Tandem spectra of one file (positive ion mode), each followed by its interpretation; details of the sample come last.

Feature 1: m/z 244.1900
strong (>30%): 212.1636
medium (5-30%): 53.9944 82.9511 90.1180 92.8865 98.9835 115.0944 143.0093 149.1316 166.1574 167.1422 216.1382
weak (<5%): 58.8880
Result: The ion is C13H26NO3+. A better scan would help confirm this. Observed at 436 s.
Fragment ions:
212.1636: C12H22NO2+ (CH4O lost)
167.1422: C11H19O+ (C2H7NO2 lost)
149.1316: C11H17+ (C2H9NO3 lost)

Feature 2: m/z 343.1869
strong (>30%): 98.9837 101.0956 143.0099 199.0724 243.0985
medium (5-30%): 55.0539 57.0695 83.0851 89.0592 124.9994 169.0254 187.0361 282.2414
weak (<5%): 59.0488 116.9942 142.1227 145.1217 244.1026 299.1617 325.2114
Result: Tentatively bis(2-butoxyethyl) 2-hydroxyethyl phosphate, CCCCOCCOP(=O)(OCCO)OCCOCCCC (C14H31O7P, [M+H]+). Likely class: Organic phosphoric acids and derivatives. Observed at 436 s.
Fragment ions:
243.0985: C8H20O6P+ (C6H12O lost)
199.0724: C6H16O5P+ (C8H16O2 lost)
187.0361: C4H12O6P+ (C10H20O lost)
169.0254: C4H10O5P+ (C10H22O2 lost)
143.0099: C2H8O5P+
124.9994: C2H6O4P+
101.0956: C6H13O+
98.9837: H4O4P+
89.0592: C4H9O2+
83.0851: C6H11+
57.0695: C4H9+
55.0539: C4H7+
Structure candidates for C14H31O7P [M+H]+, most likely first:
bis(2-butoxyethyl) 2-hydroxyethyl phosphate, CCCCOCCOP(=O)(OCCO)OCCOCCCC: 62%
CCCCOCCOCCOP(=O)(O)OCCOCCCC (in silico): 5%
not listed: 33%

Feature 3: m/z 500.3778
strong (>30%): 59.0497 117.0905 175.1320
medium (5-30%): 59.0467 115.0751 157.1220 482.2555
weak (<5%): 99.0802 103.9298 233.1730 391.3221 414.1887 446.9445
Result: [M+NH4]+ of C24H50O9, probably PPG (8), CC(O)COC(C)COC(C)COC(C)COC(C)COC(C)COC(C)COC(C)CO. Observed at 437 s.
Fragment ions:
233.1730: C12H25O4+
175.1320: C9H19O3+
157.1220: C9H17O2+
117.0905: C6H13O2+
115.0751: C6H11O2+
99.0802: C6H11O+
59.0497: C3H7O+
Structure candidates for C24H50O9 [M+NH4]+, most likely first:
PPG (8), CC(O)COC(C)COC(C)COC(C)COC(C)COC(C)COC(C)COC(C)CO: 85%
not listed: 15%

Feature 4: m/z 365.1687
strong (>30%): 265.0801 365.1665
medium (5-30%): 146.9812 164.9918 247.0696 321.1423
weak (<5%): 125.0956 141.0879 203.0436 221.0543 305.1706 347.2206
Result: [M+Na]+ of C14H31O7P, probably bis(2-butoxyethyl) 2-hydroxyethyl phosphate, CCCCOCCOP(=O)(OCCO)OCCOCCCC. Likely class: Organic phosphoric acids and derivatives. Observed at 437 s.
Fragment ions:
365.1665: precursor
321.1423: C12H27NaO6P+ (C2H4O lost)
265.0801: C8H19NaO6P+ (C6H12O lost)
247.0696: C8H17NaO5P+ (C6H14O2 lost)
221.0543: C6H15NaO5P+ (C8H16O2 lost)
203.0436: C6H13NaO4P+ (C8H18O3 lost)
164.9918: C2H7NaO5P+
146.9812: C2H5NaO4P+
125.0956: C8H13O+
Structure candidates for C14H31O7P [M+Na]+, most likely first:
bis(2-butoxyethyl) 2-hydroxyethyl phosphate, CCCCOCCOP(=O)(OCCO)OCCOCCCC: 74%
not listed: 26%

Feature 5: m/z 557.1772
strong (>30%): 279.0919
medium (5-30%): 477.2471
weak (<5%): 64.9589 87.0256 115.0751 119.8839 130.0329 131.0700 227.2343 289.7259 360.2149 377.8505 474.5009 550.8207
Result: The ion at 279.0919 would be the monomer if this is a proton-bound dimer. Observed at 442 s.

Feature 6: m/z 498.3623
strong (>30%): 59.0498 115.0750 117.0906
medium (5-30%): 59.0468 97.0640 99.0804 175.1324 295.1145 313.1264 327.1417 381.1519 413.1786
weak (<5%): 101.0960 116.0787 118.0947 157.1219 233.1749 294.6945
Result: Ion C24H52NO9+, likely [M+NH4]+ of C24H48O9; structure open. A better scan would help confirm this. Observed at 445 s.
Fragment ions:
233.1749: C12H25O4+
175.1324: C9H19O3+
117.0906: C6H13O2+
115.0750: C6H11O2+
99.0804: C6H11O+
97.0640: C6H9O+
59.0498: C3H7O+

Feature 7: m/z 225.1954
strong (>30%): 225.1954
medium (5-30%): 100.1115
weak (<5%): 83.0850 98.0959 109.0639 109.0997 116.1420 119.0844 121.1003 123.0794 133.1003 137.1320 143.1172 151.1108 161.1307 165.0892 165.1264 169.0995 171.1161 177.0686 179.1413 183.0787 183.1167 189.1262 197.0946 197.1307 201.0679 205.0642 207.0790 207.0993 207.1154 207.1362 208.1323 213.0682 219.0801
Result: [M+H]+ of C13H24N2O, probably Dicyclohexylurea, O=C(NC1CCCCC1)NC1CCCCC1. Observed at 449 s.
Fragment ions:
225.1954: precursor
165.1264: C11H17O+ (C2H8N2 lost)
151.1108: C10H15O+ (C3H10N2 lost)
143.1172: C7H15N2O+ (*NC(=O)NC1CCCCC1)
137.1320: C10H17+ (C3H8N2O lost)
133.1003: C10H13+ (C3H12N2O lost)
123.0794: C8H11O+ (C5H14N2 lost)
121.1003: C9H13+ (C4H12N2O lost)
119.0844: C9H11+ (C4H14N2O lost)
109.0639: C7H9O+ (C6H16N2 lost)
100.1115: C6H14N+ (*NC1CCCCC1)
98.0959: C6H12N+ (*NC1CCCCC1)
83.0850: C6H11+ (*C1CCCCC1)
Structure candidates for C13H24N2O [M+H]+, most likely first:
Dicyclohexylurea, O=C(NC1CCCCC1)NC1CCCCC1: 77%
not listed: 23%

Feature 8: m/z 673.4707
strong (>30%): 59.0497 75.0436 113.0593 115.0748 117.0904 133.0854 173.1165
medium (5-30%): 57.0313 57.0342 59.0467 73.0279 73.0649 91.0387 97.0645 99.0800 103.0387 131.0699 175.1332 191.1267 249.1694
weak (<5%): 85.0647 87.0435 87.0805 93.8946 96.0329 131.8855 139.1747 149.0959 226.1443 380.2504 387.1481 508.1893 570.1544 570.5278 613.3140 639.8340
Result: Ion C33H69O13+, likely [M+H]+ of C33H68O13; structure open. Observed at 453 s.
Fragment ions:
249.1694: C12H25O5+
191.1267: C9H19O4+
175.1332: C9H19O3+
173.1165: C9H17O3+
133.0854: C6H13O3+
131.0699: C6H11O3+
117.0904: C6H13O2+
115.0748: C6H11O2+
113.0593: C6H9O2+
103.0387: C4H7O3+
99.0800: C6H11O+
97.0645: C6H9O+
91.0387: C3H7O3+
75.0436: C3H7O2+
73.0649: C4H9O+
73.0279: C3H5O2+
59.0497: C3H7O+
57.0342: C3H5O+
Structure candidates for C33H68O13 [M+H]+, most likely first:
CC(COCC(C)OC(C)COCC(C)OC(C)CO)OCC(O)COCC(C)OCC(C)OC(C)COCC(C)OC(C)CO: 10%
not listed: 90%

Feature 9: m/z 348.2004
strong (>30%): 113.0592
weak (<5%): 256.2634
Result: Ion C16H30NO7+, likely [M+NH4]+ of C16H26O7; structure open. Observed at 457 s.
Fragment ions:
113.0592: C6H9O2+
Structure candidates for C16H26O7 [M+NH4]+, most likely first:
Tetraethylene glycol dimethacrylate, C=C(C)C(=O)OCCOCCOCCOCCOC(=O)C(=C)C: 51%
not listed: 49%

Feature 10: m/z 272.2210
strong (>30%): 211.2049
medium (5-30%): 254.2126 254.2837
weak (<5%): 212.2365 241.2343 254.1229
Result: Ion formula probably C15H30NO3+. A better scan would help confirm this. Observed at 461 s.
Fragment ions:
211.2049: C14H27O+ (CH3NO2 lost)

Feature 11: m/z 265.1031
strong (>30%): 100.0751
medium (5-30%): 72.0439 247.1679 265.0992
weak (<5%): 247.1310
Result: Low-mass fragments fit 100.0751 C5H10NO+, 72.0439 C3H6NO+. Ranked ion formulas (unconfirmed): C10H21N2O2S2+ 0.18. Observed at 463 s.

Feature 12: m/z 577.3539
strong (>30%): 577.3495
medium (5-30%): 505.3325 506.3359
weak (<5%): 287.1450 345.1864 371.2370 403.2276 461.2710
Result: Ranked ion formulas (unconfirmed): C33H53O6S+ 0.40. Observed at 464 s.

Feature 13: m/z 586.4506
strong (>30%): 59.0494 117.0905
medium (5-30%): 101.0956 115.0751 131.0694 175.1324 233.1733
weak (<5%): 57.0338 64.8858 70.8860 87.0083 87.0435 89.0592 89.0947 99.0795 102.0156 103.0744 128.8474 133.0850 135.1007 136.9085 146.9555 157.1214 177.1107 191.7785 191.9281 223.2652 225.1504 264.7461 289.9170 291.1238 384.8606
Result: Ion C29H64NO10+, likely [M+NH4]+ of C29H60O10; structure open. Observed at 468 s.
Fragment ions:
233.1733: C12H25O4+
175.1324: C9H19O3+
135.1007: C6H15O3+
133.0850: C6H13O3+
131.0694: C6H11O3+
117.0905: C6H13O2+
115.0751: C6H11O2+
103.0744: C5H11O2+
101.0956: C6H13O+
87.0435: C4H7O2+
59.0494: C3H7O+
57.0338: C3H5O+
Structure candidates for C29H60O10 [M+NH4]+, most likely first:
CCOC(C)COC(C)COC(C)COC(C)COC(C)COC(C)COC(C)COC(C)COC(C)CO: 45%
CCOCC(C)OCC(C)OCC(C)OCC(C)OCC(C)OCC(C)OCC(C)OCC(C)OCC(C)O: 24%
not listed: 31%

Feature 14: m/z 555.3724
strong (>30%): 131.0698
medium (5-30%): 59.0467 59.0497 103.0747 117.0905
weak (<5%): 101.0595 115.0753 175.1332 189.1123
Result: Ion formula probably C27H55O11+. Observed at 471 s.
Fragment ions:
131.0698: C6H11O3+
117.0905: C6H13O2+
103.0747: C5H11O2+
59.0497: C3H7O+

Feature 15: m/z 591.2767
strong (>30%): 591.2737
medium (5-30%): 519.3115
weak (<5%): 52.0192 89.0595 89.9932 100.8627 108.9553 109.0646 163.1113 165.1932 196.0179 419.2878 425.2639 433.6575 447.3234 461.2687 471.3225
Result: Low-mass fragments fit 163.1113 C11H15O+, 109.0646 C7H9O+, 89.0595 C4H9O2+. Observed at 473 s.

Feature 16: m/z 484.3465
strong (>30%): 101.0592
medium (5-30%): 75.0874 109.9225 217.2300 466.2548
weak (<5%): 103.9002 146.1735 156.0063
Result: Ion C23H50NO9+, likely [M+NH4]+ of C23H46O9; structure open. A better scan would help confirm this. Observed at 481 s.
Fragment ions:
101.0592: C5H9O2+
Structure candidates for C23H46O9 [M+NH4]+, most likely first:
CC(=O)OC(C)COC(C)COC(C)COC(C)COC(C)COC(C)COC(C)CO (in silico): 9%
CC(=O)OCC(C)OCC(C)OCC(C)OCC(C)OCC(C)OCC(C)OCC(C)O (in silico): 8%
not listed: 83%

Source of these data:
Source given for the study: environmental samples
Instrument: LTQ Orbitrap Elite
Study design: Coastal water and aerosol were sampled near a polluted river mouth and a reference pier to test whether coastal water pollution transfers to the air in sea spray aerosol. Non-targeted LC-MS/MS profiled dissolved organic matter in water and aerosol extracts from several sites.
Sample metadata: material: aerosol; latitude and longitude as deposited: 32.63 N, 117.14 W; method: LC-MS/MS positive mode, LTQ Orbitrap Elite; setting: coastal air
Dataset: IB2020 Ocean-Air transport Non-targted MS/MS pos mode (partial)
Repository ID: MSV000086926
